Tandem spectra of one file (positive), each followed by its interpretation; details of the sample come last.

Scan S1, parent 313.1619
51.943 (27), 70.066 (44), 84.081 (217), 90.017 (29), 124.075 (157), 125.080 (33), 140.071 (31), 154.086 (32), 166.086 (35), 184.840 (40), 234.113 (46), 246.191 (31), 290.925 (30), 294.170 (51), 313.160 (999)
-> Fragments with one fitting formula: 154.086 C8H12NO2+, 84.081 C5H10N+, 70.066 C4H8N+. Commonly read as 84.081 (lysine or pipecolate immonium), 70.066 (proline immonium), though other structures fit. No formula scored well. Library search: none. Retention 190 s.

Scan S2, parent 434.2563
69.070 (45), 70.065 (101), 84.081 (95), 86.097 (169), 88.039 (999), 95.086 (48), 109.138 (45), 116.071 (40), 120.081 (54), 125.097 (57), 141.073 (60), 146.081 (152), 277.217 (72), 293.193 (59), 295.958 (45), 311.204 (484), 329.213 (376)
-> Candidate ion formulas, none certain: C21H40NO6S+ 0.77. Top candidate: [M+H]+ of C21H39NO6S. If C21H40NO6S+: assigned ions: 329.213 C18H33O3S+, 311.204 C18H31O2S+, 146.081 C6H12NO3+, 88.039 C3H6NO2+, 86.097 C5H12N+, 70.065 C4H8N+. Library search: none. Retention 188 s.

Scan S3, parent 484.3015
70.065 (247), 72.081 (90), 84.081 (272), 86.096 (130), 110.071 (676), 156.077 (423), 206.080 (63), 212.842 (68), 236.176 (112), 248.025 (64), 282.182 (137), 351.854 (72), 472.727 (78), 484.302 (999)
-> Ion formula probably C24H42N3O7+. Retention 186 s.

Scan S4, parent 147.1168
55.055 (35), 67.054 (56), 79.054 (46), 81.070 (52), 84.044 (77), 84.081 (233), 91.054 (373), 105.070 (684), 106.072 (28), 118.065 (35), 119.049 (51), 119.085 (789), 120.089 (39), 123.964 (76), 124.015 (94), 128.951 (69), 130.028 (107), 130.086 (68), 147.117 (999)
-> Mass differences fit C2H4 to 119.085, C3H6 to 105.070, C4H8 to 91.054. Fragments with one fitting formula: 119.085 C9H11+, 105.070 C8H9+, 91.054 C7H7+. Commonly read as 91.054 (benzyl or tropylium), though other structures fit. No formula scored well. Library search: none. Retention 188 s.

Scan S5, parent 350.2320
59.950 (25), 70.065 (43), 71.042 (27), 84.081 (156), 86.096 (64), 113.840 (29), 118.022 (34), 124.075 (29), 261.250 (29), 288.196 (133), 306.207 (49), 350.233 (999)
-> Main product ions: 288.196 C18H26NO2+, 86.096 C5H12N+, 84.081 C5H10N+. Ion formula probably C20H32NO4+. Retention 192 s.
Chance of each structure for C20H31NO4 [M+H]+: CCCOCc1cc(C(=O)CC)ccc1OCC(O)CN1CCCC1 0.16; none of these 0.84

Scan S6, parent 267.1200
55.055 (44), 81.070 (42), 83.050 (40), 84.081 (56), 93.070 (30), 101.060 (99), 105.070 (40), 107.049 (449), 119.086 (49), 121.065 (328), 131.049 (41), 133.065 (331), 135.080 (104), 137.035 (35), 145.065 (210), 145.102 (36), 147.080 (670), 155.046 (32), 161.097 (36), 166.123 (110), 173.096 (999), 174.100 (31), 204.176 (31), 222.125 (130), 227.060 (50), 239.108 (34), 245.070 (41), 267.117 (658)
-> Fragments with one fitting formula: 101.060 C5H9O2+, 84.081 C5H10N+. Candidate ion formulas, none certain: C12H20NaO5+ 0.10. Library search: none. Retention 193 s.

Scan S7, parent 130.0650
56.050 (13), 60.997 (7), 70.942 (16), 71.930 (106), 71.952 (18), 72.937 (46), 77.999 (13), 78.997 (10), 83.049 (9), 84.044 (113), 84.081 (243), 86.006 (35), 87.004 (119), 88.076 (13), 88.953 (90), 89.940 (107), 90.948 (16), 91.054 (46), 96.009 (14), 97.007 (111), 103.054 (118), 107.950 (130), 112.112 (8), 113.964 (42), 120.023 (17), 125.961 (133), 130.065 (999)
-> Mass differences fit HCN to 103.054. Ion formula probably C9H8N+. Retention 192 s.

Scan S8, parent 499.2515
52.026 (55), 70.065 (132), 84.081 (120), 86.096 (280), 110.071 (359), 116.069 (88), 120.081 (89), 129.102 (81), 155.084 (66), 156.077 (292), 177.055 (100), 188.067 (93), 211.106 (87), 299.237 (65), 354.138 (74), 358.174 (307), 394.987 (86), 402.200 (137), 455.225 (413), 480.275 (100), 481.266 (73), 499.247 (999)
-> Fragments with one fitting formula: 110.071 C5H8N3+, 86.096 C5H12N+, 70.065 C4H8N+. Commonly read as 110.071 (histidine immonium), 86.096 (leucine or isoleucine immonium), 70.065 (proline immonium), though other structures fit. No formula scored well. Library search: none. Retention 187 s.

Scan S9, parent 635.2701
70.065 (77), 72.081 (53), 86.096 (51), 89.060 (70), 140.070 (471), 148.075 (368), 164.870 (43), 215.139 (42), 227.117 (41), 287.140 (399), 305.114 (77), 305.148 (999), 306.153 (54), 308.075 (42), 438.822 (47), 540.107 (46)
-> Fragments with one fitting formula: 140.070 C7H10NO2+, 89.060 C4H9O2+, 70.065 C4H8N+. No formula scored well. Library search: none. Retention 186 s.

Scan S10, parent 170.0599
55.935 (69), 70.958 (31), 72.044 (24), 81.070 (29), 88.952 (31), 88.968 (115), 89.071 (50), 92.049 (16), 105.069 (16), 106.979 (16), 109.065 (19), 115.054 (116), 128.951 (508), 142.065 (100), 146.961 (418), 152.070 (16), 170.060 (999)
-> Mass differences fit CO to 142.065. Composition C11H8NO+; not identified further. Retention 190 s.

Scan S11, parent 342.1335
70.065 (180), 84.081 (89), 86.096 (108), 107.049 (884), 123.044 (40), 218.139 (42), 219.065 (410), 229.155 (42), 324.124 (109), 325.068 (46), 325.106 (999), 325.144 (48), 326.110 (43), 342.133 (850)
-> Mass differences fit NH3 to 325.106. C19H20NO5+; most likely C19H19NO5 as [M+H]+. No structure assigned. Retention 193 s.
Chance of each structure for C19H19NO5 [M+H]+: O=C1CC(c2ccc(O)cc2)Oc2cc(O)c(C3CCCN3)c(O)c21 0.37; O=C1c2c(cc(O)c(C3CCCN3)c2O)OCC1c1ccc(O)cc1 (in silico) 0.06; none of these 0.57

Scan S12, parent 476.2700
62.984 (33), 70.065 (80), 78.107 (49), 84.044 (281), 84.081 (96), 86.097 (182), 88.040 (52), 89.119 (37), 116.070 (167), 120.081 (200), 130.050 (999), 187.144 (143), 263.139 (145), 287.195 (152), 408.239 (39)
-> Fragments with one fitting formula: 130.050 C5H8NO3+, 120.081 C8H10N+, 84.044 C4H6NO+. Commonly read as 120.081 (phenylalanine immonium), 84.044 (glutamate or glutamine fragment), though other structures fit. No formula scored well. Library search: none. Retention 192 s.

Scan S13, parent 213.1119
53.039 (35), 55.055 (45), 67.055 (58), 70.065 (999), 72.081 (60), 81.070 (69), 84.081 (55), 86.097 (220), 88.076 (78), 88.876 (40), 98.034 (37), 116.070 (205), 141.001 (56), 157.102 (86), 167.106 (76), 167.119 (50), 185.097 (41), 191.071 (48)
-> Fragments with one fitting formula: 88.076 C4H10NO+, 81.070 C6H9+, 70.065 C4H8N+. Commonly read as 70.065 (proline immonium), though other structures fit. No formula scored well. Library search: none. Retention 185 s.

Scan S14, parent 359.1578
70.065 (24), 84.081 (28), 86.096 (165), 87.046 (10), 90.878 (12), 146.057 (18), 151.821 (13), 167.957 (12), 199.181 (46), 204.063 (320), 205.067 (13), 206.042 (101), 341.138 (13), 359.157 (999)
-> C17H24N2NaO5+; most likely C17H24N2O5 as [M+Na]+. No structure assigned. This scan alone may not settle the call. Retention 190 s.

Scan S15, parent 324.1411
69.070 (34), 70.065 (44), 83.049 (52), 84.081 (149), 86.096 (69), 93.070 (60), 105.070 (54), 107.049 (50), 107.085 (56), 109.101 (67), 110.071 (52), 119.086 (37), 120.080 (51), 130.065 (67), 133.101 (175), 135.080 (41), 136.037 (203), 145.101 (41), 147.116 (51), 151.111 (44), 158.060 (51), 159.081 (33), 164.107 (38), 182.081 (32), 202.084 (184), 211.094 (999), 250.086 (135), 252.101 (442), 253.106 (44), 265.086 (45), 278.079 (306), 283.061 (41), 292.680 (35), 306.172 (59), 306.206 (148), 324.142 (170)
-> Ion formula probably C14H23NNaO6+. This scan alone may not settle the call. Retention 188 s.

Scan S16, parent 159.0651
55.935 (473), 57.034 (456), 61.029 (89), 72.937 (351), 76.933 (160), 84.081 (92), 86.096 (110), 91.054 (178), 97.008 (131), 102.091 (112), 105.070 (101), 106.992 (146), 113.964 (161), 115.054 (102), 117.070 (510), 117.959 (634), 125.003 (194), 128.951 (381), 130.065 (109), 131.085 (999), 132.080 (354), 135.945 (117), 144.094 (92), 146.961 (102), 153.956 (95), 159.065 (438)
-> Fragments with one fitting formula: 105.070 C8H9+, 91.054 C7H7+, 57.034 C3H5O+. Commonly read as 91.054 (benzyl or tropylium), though other structures fit. No formula scored well. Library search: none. Retention 190 s.

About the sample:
Organism: Mus musculus
MS platform: Q Exactive
Sample: method: C18 reverse phase, positive mode, Q Exactive; sleep: sleep deprivation; treatment: MV; strain: C57BL/6N; time: necropsy; extract: methanol-water (1:1); latitude and longitude as deposited: 42.06 N, 87.67 W; material: stool
Title: ONR Primary - Stool
MassIVE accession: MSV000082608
